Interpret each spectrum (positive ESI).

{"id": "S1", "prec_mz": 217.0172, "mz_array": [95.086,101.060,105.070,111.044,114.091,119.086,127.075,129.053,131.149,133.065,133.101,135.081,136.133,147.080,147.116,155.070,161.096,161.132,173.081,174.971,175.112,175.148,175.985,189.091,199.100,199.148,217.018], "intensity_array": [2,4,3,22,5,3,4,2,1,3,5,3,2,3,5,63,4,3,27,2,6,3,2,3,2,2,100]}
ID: Fragments with one fitting formula: 111.044 C6H7O2+. tR 1413 s.

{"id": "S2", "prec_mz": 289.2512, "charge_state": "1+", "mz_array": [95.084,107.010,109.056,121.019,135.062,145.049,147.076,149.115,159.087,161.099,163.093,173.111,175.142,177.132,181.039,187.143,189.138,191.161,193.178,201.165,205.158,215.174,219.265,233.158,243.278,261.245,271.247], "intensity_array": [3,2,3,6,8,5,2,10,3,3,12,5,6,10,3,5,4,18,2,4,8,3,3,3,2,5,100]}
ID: Ion C20H33O+, likely [M+H]+ of C20H32O; structure open. Some main peaks are unassigned, so the spectrum may be mixed. tR 1417 s.

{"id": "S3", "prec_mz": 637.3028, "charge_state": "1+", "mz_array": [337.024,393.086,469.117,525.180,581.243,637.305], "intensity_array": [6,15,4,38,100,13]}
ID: Mass differences fit C4H8 to 581.243. Formula candidates: C27H50NaO15+ (score 0.41, explains 100%). tR 1418 s.

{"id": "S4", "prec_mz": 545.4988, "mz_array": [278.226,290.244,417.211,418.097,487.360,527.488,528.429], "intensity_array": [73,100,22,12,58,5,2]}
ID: Ion formula probably C33H66N2NaO2+. Another ion of the same compound would help confirm this. tR 1422 s.

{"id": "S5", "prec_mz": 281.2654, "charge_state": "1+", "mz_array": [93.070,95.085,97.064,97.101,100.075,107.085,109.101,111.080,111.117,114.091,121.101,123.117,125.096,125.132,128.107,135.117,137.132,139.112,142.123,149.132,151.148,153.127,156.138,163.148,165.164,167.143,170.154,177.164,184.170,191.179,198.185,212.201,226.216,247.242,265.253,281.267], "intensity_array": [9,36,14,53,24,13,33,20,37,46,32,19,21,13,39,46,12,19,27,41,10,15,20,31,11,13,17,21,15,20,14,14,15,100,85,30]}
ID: No confident match or formula. tR 1426 s.

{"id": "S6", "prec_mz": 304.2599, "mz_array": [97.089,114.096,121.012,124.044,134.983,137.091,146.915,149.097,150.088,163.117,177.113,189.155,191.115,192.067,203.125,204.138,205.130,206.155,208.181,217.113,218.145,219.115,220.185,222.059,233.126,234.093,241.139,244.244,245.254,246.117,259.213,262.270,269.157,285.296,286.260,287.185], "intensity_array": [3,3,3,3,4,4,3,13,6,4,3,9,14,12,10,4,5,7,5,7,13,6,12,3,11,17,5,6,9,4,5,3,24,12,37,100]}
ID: Ion formula probably C18H35NNaO+. Another ion of the same compound would help confirm this. Some main peaks are unassigned, so the spectrum may be mixed. tR 1439 s.

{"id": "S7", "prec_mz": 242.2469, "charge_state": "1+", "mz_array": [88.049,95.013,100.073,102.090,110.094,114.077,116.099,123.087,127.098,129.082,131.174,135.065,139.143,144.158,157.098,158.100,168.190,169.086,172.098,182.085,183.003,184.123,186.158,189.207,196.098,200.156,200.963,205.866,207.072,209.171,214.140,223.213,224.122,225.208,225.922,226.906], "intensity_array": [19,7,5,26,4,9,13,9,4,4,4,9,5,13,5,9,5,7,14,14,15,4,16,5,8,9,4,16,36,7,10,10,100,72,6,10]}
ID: Ion formula probably C15H32NO+. A better scan would help confirm this. Some main peaks are unassigned, so the spectrum may be mixed. tR 1443 s.

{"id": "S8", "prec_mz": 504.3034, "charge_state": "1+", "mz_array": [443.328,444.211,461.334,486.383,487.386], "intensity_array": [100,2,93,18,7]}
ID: Ion formula probably C23H48NNaO7P+. A better scan would help confirm this. Some main peaks are unassigned, so the spectrum may be mixed. tR 1444 s.

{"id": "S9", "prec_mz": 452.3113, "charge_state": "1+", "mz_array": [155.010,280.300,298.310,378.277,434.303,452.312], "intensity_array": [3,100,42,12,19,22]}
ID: Mass differences fit H2O to 434.303. A weak lead: LPE O-17:1, C22H46NO6P, [M+H]+. A better scan would help confirm this. tR 1446 s.

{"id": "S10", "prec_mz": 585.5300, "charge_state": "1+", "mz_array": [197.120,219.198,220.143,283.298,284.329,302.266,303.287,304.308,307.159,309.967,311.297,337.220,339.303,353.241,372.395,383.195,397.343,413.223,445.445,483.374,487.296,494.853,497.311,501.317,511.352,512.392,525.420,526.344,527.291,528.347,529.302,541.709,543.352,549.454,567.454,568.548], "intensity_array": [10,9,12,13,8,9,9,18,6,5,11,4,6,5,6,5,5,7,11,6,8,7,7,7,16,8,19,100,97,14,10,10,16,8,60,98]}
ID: The ion is C36H70N2NaO2+. Another ion of the same compound would help confirm this. Some main peaks are unassigned, so the spectrum may be mixed. tR 1450 s.

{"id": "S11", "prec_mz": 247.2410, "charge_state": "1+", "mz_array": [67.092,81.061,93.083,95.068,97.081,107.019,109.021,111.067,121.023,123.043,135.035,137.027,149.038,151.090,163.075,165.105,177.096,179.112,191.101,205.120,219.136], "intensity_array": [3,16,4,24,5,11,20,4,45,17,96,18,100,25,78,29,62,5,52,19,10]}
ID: The ion is C18H31+. A better scan would help confirm this. Some main peaks are unassigned, so the spectrum may be mixed. tR 1451 s.

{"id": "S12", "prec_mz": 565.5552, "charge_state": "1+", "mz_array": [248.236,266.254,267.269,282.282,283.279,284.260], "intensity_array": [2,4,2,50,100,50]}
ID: Ion formula probably C36H71N2O2+. What was isolated is the M+2 isotope of that ion. tR 1455 s.

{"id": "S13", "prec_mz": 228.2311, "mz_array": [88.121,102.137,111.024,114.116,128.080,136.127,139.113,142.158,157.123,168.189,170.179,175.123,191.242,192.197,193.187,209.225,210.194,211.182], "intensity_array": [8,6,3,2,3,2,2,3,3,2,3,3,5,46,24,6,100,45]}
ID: Ion formula probably C14H30NO+. Some main peaks are unassigned, so the spectrum may be mixed. tR 1464 s.

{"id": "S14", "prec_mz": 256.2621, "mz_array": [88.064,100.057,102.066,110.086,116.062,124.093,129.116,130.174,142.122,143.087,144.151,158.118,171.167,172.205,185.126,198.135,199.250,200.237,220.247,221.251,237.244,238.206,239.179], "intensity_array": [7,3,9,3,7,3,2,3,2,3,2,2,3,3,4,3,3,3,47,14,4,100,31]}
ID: Ion formula probably C16H34NO+. A better scan would help confirm this. Some main peaks are unassigned, so the spectrum may be mixed. tR 1470 s.

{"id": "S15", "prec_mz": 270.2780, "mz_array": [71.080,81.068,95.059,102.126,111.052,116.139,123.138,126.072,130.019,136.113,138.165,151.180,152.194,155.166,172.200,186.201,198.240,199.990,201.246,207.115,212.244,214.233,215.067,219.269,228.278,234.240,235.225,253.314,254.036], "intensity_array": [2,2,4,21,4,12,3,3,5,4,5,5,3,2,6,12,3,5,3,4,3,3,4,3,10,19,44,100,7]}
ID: Ion formula probably C17H36NO+. A better scan would help confirm this. Some main peaks are unassigned, so the spectrum may be mixed. tR 1482 s.

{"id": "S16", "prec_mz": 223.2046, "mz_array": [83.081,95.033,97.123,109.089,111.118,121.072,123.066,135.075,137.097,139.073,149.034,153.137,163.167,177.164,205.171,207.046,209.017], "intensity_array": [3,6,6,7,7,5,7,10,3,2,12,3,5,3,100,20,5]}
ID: The ion is C15H27O+. A better scan would help confirm this. Some main peaks are unassigned, so the spectrum may be mixed. tR 1484 s.

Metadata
Organism: Homo sapiens
Mass spectrometer: LTQ Orbitrap Velos
This injection: material: Calu-3 2B4 cells; method: lipidomics, positive mode; time: 3 hours; treatment: mock infection
Data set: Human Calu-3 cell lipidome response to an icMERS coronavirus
